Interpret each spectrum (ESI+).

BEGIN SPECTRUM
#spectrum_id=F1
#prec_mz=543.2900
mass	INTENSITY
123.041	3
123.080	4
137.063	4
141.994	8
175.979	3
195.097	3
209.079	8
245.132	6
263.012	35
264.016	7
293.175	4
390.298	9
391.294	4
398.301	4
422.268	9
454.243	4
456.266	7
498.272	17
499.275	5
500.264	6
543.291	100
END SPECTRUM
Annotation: The ion is C25H48N2NaO5S2+. Another ion of the same compound would help confirm this. Retention 7.7 min.
Annotated peaks: 543.291 = C25H48N2NaO5S2+ precursor; 422.268 = C22H41NNaO3S+; 293.175 = C17H25O4+; 209.079 = C9H14NaO4+; 141.994 = C3H5NNaO2S+; 137.063 = C5H13O2S+; 123.080 = C8H11O+; 123.041 = C5H8NaO2+

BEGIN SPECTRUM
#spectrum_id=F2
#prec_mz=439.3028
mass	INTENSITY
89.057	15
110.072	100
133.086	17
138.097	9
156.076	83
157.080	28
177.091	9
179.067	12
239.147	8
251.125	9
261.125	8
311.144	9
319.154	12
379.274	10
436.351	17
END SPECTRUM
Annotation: Fragments with one fitting formula: 156.076 C6H10N3O2+, 133.086 C6H13O3+. Retention 8.2 min.

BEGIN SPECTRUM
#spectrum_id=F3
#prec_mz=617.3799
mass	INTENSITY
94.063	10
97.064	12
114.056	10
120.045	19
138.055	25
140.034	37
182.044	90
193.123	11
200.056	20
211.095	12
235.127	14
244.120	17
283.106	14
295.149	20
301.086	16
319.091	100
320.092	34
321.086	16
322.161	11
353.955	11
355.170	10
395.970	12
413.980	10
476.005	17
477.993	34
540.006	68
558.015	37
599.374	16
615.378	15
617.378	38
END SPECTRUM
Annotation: Fragments with one fitting formula: 140.034 C6H6NO3+, 138.055 C7H8NO2+. Retention 8.2 min.

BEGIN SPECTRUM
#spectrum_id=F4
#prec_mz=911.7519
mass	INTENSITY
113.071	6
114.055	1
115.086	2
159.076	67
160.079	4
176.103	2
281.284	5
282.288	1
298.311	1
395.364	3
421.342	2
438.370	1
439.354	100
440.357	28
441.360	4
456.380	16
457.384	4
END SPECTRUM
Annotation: C50H99N6O8+; most likely C25H49N3O4 as [2M+H]+. No structure assigned. Another ion of the same compound would help confirm this. Retention 8.3 min.
Annotated peaks: 281.284 = C19H37O+; 159.076 = C6H11N2O3+; 113.071 = C5H9N2O+

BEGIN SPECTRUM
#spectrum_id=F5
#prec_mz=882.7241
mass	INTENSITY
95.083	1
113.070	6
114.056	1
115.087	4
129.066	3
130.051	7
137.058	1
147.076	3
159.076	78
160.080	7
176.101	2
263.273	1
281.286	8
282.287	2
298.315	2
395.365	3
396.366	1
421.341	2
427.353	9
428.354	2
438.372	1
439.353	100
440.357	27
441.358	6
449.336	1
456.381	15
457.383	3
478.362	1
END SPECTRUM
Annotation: Fragments with one fitting formula: 159.076 C6H11N2O3+, 113.070 C5H9N2O+. Retention 8.4 min.

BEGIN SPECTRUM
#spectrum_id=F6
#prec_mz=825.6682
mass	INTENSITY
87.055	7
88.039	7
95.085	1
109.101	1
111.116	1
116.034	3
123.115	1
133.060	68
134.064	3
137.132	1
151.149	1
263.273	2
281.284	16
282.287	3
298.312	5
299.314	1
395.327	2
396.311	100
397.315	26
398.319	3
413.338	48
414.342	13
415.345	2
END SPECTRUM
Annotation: C46H89N4O8+; most likely C23H44N2O4 as [2M+H]+. No structure assigned. Another ion of the same compound would help confirm this. Retention 8.5 min.
Annotated peaks: 413.338 = C23H45N2O4+; 396.311 = C23H42NO4+; 281.284 = C19H37O+; 133.060 = C4H9N2O3+; 88.039 = C3H6NO2+; 87.055 = C3H7N2O+

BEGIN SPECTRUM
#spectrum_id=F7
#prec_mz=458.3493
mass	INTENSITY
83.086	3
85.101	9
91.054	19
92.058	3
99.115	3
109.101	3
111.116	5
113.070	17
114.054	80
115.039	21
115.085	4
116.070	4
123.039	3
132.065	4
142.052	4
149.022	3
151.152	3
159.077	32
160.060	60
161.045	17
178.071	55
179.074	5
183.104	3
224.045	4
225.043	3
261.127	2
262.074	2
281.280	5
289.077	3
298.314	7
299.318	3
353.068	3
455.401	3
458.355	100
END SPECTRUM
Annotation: Ion formula probably C25H48NO6+. Retention 8.5 min.
Annotated peaks: 178.071 = C6H12NO5+; 160.060 = C6H10NO4+; 132.065 = C5H10NO3+; 116.070 = C5H10NO2+; 115.039 = C5H7O3+; 114.054 = C5H8NO2+; 111.116 = C8H15+; 109.101 = C8H13+; 91.054 = C7H7+; 85.101 = C6H13+; 83.086 = C6H11+

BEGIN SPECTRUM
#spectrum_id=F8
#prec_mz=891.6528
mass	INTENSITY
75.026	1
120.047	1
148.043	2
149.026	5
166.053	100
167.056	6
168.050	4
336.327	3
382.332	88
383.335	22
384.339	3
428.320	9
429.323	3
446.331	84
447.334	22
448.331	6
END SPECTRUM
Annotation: C48H95N2O8S2+; most likely C24H47NO4S as [2M+H]+. No structure assigned. Another ion of the same compound would help confirm this. Retention 8.5 min.
Annotated peaks: 446.331 = C24H48NO4S+; 428.320 = C24H46NO3S+; 382.332 = C23H44NO3+; 166.053 = C5H12NO3S+; 149.026 = C5H9O3S+

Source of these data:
Instrument: maXis
Run type: standard
Material: synthetic N-acyl amide mixture from C19:0 fatty acid
Method: LC-MS/MS positive mode, maXis Q-ToF
Dataset: Synthetic mixtures of acyl amides
Keywords: acyl amides, lipid
